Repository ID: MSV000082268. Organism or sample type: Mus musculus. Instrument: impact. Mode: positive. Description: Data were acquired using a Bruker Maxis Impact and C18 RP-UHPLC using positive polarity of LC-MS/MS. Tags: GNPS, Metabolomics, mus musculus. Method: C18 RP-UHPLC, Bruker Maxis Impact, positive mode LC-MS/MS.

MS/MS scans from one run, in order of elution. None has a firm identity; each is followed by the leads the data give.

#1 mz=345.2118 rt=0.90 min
183.1109 999 C9H15N2O2+
182.1257 831 C9H16N3O+
144.0627 784
189.0842 401 C7H13N2O4+
126.0534 318 C6H8NO2+
138.0893 316 C8H12NO+
83.0594 234 C4H7N2+
132.1010 226 C6H14NO2+
200.1389 217
129.0635 194 C5H9N2O2+
Identity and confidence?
Tentatively Gln-Val-Val, CC(C)C(NC(=O)C(NC(=O)C(N)CCC(N)=O)C(C)C)C(=O)O or a related isomer (C15H28N4O5, [M+H]+). Confidence 0.51.
Ranked candidates for C15H28N4O5 [M+H]+: 39% Gln-Val-Val, CC(C)C(NC(=O)C(NC(=O)C(N)CCC(N)=O)C(C)C)C(=O)O; 61% something else

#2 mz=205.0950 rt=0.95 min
118.0630 999 C8H8N+ (piece *c1c[nH]c2ccccc12)
146.0576 969 C9H8NO+
143.0704 554
144.0781 482 C10H10N+
132.0783 324 C9H10N+ (piece *Cc1c[nH]c2ccccc12)
142.0627 270 C10H8N+
115.0522 218 C9H7+
130.0628 198 C9H8N+ indolylmethyl (quinolinium)
170.0577 188 C11H8NO+
159.0892 164 C10H11N2+ tryptophan immonium
Annotation?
Likely Tryptophan, NC(Cc1c[nH]c2ccccc12)C(=O)O (C11H12N2O2, [M+H]+). Likely class: Indoles and derivatives. Confidence 0.72.
Ranked candidates for C11H12N2O2 [M+H]+: 72% Tryptophan, NC(Cc1c[nH]c2ccccc12)C(=O)O; 28% something else

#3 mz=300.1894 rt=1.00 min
187.1057 999 C8H15N2O3+
70.0643 253 C4H8N+
86.0953 253 C5H12N+
204.1336 57
175.1176 52
110.0684 52
188.1116 51
183.1462 50 C10H19N2O+
145.0917 42
272.1690 42
What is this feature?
Likely formula C14H25N3O4 ([M+H]+, ion C14H26N3O4+). Confidence 0.97.
Ranked candidates for C14H25N3O4 [M+H]+: 16% Ile-Pro-Ala, CCC(C)C(N)C(=O)N1CCCC1C(=O)NC(C)C(=O)O; 11% Leu-Pro-Ala, CC(C)CC(N)C(=O)N1CCCC1C(=O)NC(C)C(=O)O; 73% something else

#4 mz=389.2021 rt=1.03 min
212.1010 999 C9H14N3O3+
129.0636 594 C5H9N2O2+
167.0790 503 C8H11N2O2+
132.0999 446 C6H14NO2+
243.1326 426 C11H19N2O4+
195.0724 397
213.0847 326 C9H13N2O4+
197.1258 326 C10H17N2O2+
84.0435 310 C4H6NO+
230.1108 270 C9H16N3O4+
Best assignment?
Tentatively Glu-Gln-Leu, CC(C)CC(NC(=O)C(CCC(N)=O)NC(=O)C(N)CCC(=O)O)C(=O)O or a related isomer (C16H28N4O7, [M+H]+). Confidence 0.51.
Ranked candidates for C16H28N4O7 [M+H]+: 24% Glu-Gln-Leu, CC(C)CC(NC(=O)C(CCC(N)=O)NC(=O)C(N)CCC(=O)O)C(=O)O; 6% Glu-Gln-Ile, CCC(C)C(NC(=O)C(CCC(N)=O)NC(=O)C(N)CCC(=O)O)C(=O)O; 3% Gln-Glu-Leu, CC(C)CC(NC(=O)C(CCC(=O)O)NC(=O)C(N)CCC(N)=O)C(=O)O; 67% something else

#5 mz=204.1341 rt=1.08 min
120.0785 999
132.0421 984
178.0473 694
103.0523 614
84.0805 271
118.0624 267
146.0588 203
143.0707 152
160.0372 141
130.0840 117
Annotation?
Best ion formula, uncertain: C8H18N3O3+. This spectrum alone may not be enough to confirm it. Much of the strong signal is not assigned to this ion.

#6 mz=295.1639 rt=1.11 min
136.0594 999
120.0784 291
86.0953 155 C5H12N+
121.0812 43
165.0518 42 C9H9O3+
84.0425 42 C4H6NO+
166.0821 41
119.0337 38
182.0799 31
Best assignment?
Likely formula C15H22N2O4 ([M+H]+, ion C15H23N2O4+). Likely class: Carboxylic acids and derivatives. Confidence 0.79.
Ranked candidates for C15H22N2O4 [M+H]+: 12% H-Leu-Tyr-OH, CC(C)CC(N)C(=O)NC(Cc1ccc(O)cc1)C(=O)O; 3% Ile-Tyr, CCC(C)C(N)C(=O)NC(Cc1ccc(O)cc1)C(=O)O; 85% something else

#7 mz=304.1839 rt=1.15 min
145.0950 999 C6H13N2O2+
132.1006 404 C6H14NO2+
86.0952 355 C5H12N+
120.0761 215
101.0685 194 C4H9N2O+
136.0737 177
203.1364 138 C9H19N2O3+
74.0584 130 C3H8NO+
244.0236 114
129.0989 112
Which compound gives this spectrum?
Likely formula C13H25N3O5 ([M+H]+, ion C13H26N3O5+). Confidence 0.88.
Ranked candidates for C13H25N3O5 [M+H]+: 10% Thr-Ala-Leu, CC(C)CC(NC(=O)C(C)NC(=O)C(N)C(C)O)C(=O)O; 10% Thr-Ala-Ile, CCC(C)C(NC(=O)C(C)NC(=O)C(N)C(C)O)C(=O)O; 80% something else

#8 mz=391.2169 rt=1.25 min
130.0849 999 C6H12NO2+
102.0529 832 C4H8NO2+
132.0991 801
231.0944 498 C9H15N2O5+
197.1255 436 C10H17N2O2+
175.1057 420 C7H15N2O3+
84.0433 408 C4H6NO+
189.1198 333 C8H17N2O3+
243.1323 319 C11H19N2O4+
167.0809 310 C8H11N2O2+
Identity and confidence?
Best ion formula, uncertain: C16H31N4O7+. Confidence 0.66.
Ranked candidates for C16H30N4O7 [M+H]+: 8% CC(C)CC(NC(=O)CNC(=O)C(NC(=O)C(N)C(C)O)C(C)O)C(=O)O (in silico); 5% CCC(C)C(NC(=O)CNC(=O)C(NC(=O)C(N)C(C)O)C(C)O)C(=O)O (in silico); 87% something else

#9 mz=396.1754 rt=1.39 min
120.0782 999
231.0951 188 C9H15N2O5+
249.1196 149 C13H17N2O3+
213.0837 99 C9H13N2O4+
121.0828 70
102.0524 68
185.0546 48 C7H9N2O4+
166.0848 42 C9H12NO2+
250.1210 38
136.0754 36
What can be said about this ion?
Tentatively Phe-Glu-Thr, CC(O)C(NC(=O)C(CCC(=O)O)NC(=O)C(N)Cc1ccccc1)C(=O)O or a related isomer (C18H25N3O7, [M+H]+). Confidence 0.52.
Ranked candidates for C18H25N3O7 [M+H]+: 40% Phe-Glu-Thr, CC(O)C(NC(=O)C(CCC(=O)O)NC(=O)C(N)Cc1ccccc1)C(=O)O; 20% Glu-Phe-Thr, CC(O)C(NC(=O)C(Cc1ccccc1)NC(=O)C(N)CCC(=O)O)C(=O)O; 40% something else

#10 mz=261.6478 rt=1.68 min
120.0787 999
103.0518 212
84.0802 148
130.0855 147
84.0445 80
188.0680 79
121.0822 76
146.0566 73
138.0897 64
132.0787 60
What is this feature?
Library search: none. No formula scored well.

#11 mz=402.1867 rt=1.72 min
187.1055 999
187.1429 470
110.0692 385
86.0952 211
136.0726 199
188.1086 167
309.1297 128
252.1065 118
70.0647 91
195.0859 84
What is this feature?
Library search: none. No formula scored well. By mass alone: 86.0952 C5H12N+, 70.0647 C4H8N+.

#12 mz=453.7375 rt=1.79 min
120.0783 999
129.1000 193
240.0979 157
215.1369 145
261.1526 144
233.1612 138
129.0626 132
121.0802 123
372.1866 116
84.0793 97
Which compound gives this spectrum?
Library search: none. No formula scored well. By mass alone: 84.0793 C5H10N+.

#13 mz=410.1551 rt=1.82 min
217.0797 999 C8H13N2O5+
136.0735 624
166.0840 501 C9H12NO2+
181.0587 457 C8H9N2O3+
120.0795 453
102.0542 310 C4H8NO2+
199.0688 253 C8H11N2O4+
157.0585 218 C6H9N2O3+
172.0570 215
84.0424 205 C4H6NO+
Which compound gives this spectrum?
Tentatively Asp-Glu-Phe, NC(CC(=O)O)C(=O)NC(CCC(=O)O)C(=O)NC(Cc1ccccc1)C(=O)O or a related isomer (C18H23N3O8, [M+H]+). Likely class: Polypeptides. Confidence 0.68.
Ranked candidates for C18H23N3O8 [M+H]+: 68% Asp-Glu-Phe, NC(CC(=O)O)C(=O)NC(CCC(=O)O)C(=O)NC(Cc1ccccc1)C(=O)O; 32% something else

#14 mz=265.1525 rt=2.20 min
120.0789 999
72.0811 272 C4H10N+
166.0836 164 C9H12NO2+
121.0813 63
110.0705 53
130.0831 53
86.0941 45 C5H12N+
131.0490 42 C9H7O+
175.1145 42
103.0560 40
What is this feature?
Likely formula C14H20N2O3 ([M+H]+, ion C14H21N2O3+). Likely class: Carboxylic acids and derivatives. Confidence 0.99.
Ranked candidates for C14H20N2O3 [M+H]+: 10% Valylphenylalanine, CC(C)C(N)C(=O)NC(Cc1ccccc1)C(=O)O; 90% something else

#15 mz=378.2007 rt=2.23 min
279.1324 999 C14H19N2O4+
70.0647 240 C4H8N+
280.1347 132
136.0746 93
169.1328 83 C9H17N2O+
182.0771 77
233.1217 62
110.0693 62 C5H8N3+
197.1264 51 C10H17N2O2+
165.0504 50
Identity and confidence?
Tentatively Val-Pro-Tyr, CC(C)C(N)C(=O)N1CCCC1C(=O)NC(Cc1ccc(O)cc1)C(=O)O or a related isomer (C19H27N3O5, [M+H]+). Likely class: Carboxylic acids and derivatives. Confidence 0.68.
Ranked candidates for C19H27N3O5 [M+H]+: 68% Val-Pro-Tyr, CC(C)C(N)C(=O)N1CCCC1C(=O)NC(Cc1ccc(O)cc1)C(=O)O; 32% something else

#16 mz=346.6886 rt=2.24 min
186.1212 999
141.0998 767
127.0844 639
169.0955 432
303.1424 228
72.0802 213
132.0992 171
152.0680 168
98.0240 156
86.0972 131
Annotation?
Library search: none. No formula scored well. By mass alone: 98.0240 C4H4NO2+, 72.0802 C4H10N+.

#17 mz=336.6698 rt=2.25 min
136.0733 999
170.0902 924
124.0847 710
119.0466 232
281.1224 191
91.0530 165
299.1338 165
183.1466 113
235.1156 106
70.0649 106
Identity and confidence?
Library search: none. No formula scored well. By mass alone: 91.0530 C7H7+, 70.0649 C4H8N+.

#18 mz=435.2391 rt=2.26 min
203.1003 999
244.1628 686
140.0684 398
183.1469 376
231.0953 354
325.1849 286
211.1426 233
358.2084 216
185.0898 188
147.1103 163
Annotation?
Likely magnesium adduct ion: MgC15H38N3O8Na+. Confidence 0.59.

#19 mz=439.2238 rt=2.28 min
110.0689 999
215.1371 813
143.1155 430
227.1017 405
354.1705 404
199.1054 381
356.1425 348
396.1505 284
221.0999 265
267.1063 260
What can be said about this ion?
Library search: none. No formula scored well.

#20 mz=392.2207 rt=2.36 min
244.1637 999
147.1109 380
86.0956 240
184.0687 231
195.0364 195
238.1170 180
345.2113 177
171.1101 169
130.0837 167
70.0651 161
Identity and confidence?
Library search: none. No formula scored well. By mass alone: 86.0956 C5H12N+, 70.0651 C4H8N+.

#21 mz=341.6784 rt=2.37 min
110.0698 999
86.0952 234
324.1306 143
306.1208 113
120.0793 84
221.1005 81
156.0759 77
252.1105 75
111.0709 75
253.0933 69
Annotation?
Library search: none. No formula scored well. By mass alone: 86.0952 C5H12N+.

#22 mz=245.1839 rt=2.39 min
86.0951 999 C5H12N+
120.0784 169
84.0787 122 C5H10N+
110.0707 86
87.0990 81
132.1002 62 C6H14NO2+
147.1107 62 C6H15N2O2+
84.0446 44 C4H6NO+
130.0814 41
129.0998 40 C6H13N2O+
Best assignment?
[M+H]+ of C12H24N2O3; probably H-Ile-Leu-OH, CCC(C)C(N)C(=O)NC(CC(C)C)C(=O)O or a near isomer. Likely class: Carboxylic acids and derivatives. Confidence 0.78.
Ranked candidates for C12H24N2O3 [M+H]+: 30% Leucylleucine, CC(C)CC(N)C(=O)NC(CC(C)C)C(=O)O; 8% H-Leu-Ile-OH, CCC(C)C(NC(=O)C(N)CC(C)C)C(=O)O; 6% H-Ile-Leu-OH, CCC(C)C(N)C(=O)NC(CC(C)C)C(=O)O; 4% Isoleucylisoleucine, CCC(C)C(N)C(=O)NC(C(=O)O)C(C)CC; 52% something else

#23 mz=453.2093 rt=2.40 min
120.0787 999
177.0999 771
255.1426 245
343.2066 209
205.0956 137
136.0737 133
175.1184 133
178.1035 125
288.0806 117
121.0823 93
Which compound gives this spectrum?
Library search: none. No formula scored well.

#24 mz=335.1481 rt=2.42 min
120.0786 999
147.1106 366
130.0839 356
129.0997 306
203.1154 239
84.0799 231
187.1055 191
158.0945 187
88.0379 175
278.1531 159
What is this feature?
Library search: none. No formula scored well. By mass alone: 158.0945 C11H12N+, 147.1106 C6H15N2O2+, 88.0379 C3H6NO2+, 84.0799 C5H10N+.

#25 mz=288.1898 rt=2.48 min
129.1001 999 C6H13N2O+
86.0952 395 C5H12N+
143.1151 292 C7H15N2O+
120.0781 198
72.0804 165 C4H10N+
132.0999 106 C6H14NO2+
110.0704 74 C5H8N3+
130.1026 54
244.1656 50
231.1695 46 C11H23N2O3+
Which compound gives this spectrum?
Best ion formula, uncertain: C13H26N3O4+. This scan alone may not settle the call. Confidence 0.74.
Ranked candidates for C13H25N3O4 [M+H]+: 8% Gly-Val-Leu, CC(C)CC(NC(=O)C(NC(=O)CN)C(C)C)C(=O)O; 5% Gly-Val-Ile, CCC(C)C(NC(=O)C(NC(=O)CN)C(C)C)C(=O)O; 4% Gly-Ile-Val, CCC(C)C(NC(=O)CN)C(=O)NC(C(=O)O)C(C)C; 83% something else

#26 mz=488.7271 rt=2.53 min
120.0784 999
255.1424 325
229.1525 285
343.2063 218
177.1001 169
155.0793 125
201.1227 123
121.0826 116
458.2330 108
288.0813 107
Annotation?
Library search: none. No formula scored well.

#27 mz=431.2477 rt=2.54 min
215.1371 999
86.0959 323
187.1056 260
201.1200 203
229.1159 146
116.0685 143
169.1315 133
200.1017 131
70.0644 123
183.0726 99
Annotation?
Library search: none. No formula scored well. By mass alone: 116.0685 C5H10NO2+, 86.0959 C5H12N+, 70.0644 C4H8N+.

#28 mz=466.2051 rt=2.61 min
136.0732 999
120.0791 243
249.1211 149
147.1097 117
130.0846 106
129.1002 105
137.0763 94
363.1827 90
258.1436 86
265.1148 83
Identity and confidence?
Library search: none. No formula scored well.

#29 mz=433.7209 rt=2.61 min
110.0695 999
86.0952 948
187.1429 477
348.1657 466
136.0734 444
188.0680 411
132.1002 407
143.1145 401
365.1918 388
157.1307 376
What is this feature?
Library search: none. No formula scored well. By mass alone: 86.0952 C5H12N+.

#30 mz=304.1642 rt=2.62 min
159.0895 999 C10H11N2+
188.0682 557 C11H10NO2+
132.0786 491 C9H10N+
144.0782 329 C10H10N+
146.0579 260 C9H8NO+
170.0574 201 C11H8NO+
130.0628 160 C9H8N+
160.0914 140
142.0622 129 C10H8N+
110.0697 109 C5H8N3+
What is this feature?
Tentatively Val-trp, CC(C)C(N)C(=O)NC(Cc1c[nH]c2ccccc12)C(=O)O or a related isomer (C16H21N3O3, [M+H]+). Likely class: Carboxylic acids and derivatives. Confidence 0.59.
Ranked candidates for C16H21N3O3 [M+H]+: 59% Val-trp, CC(C)C(N)C(=O)NC(Cc1c[nH]c2ccccc12)C(=O)O; 7% 2-(2-aminopentanoylamino)-3-(1H-indol-3-yl)propanoic acid, CCCC(N)C(=O)NC(Cc1c[nH]c2ccccc12)C(=O)O; 4% tryptophylvaline, CC(C)C(NC(=O)C(N)Cc1c[nH]c2ccccc12)C(=O)O; 30% something else

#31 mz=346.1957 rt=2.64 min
201.1209 999 C9H17N2O3+
86.0962 412 C5H12N+
158.0962 410
187.1055 405 C8H15N2O3+
156.0980 331
203.1183 321
141.0992 311
120.0785 264
169.0946 249 C8H13N2O2+
183.1102 225 C9H15N2O2+
Which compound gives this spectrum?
Likely formula C15H27N3O6 ([M+H]+, ion C15H28N3O6+). Confidence 0.89.

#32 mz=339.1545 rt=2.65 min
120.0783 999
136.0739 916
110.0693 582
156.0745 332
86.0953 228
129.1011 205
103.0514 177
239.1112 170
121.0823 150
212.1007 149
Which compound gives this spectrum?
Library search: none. No formula scored well. By mass alone: 86.0953 C5H12N+.

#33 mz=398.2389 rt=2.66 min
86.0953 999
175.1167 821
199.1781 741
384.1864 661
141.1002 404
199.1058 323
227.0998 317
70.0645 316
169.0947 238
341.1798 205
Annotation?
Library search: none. No formula scored well. By mass alone: 86.0953 C5H12N+, 70.0645 C4H8N+.

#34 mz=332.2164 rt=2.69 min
86.0953 999 C5H12N+
173.1267 869 C8H17N2O2+
187.1418 812 C9H19N2O2+
132.0993 799 C6H14NO2+
233.1463 704 C10H21N2O4+
128.1053 599 C7H14NO+
72.0802 476 C4H10N+
120.0798 433
74.0598 320 C3H8NO+
185.1634 295 C10H21N2O+
Annotation?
Likely formula C15H29N3O5 ([M+H]+, ion C15H30N3O5+). Confidence 0.90.
Ranked candidates for C15H29N3O5 [M+H]+: 19% Thr-Val-Ile, CCC(C)C(NC(=O)C(NC(=O)C(N)C(C)O)C(C)C)C(=O)O; 17% Thr-Val-Leu, CC(C)CC(NC(=O)C(NC(=O)C(N)C(C)O)C(C)C)C(=O)O; 64% something else
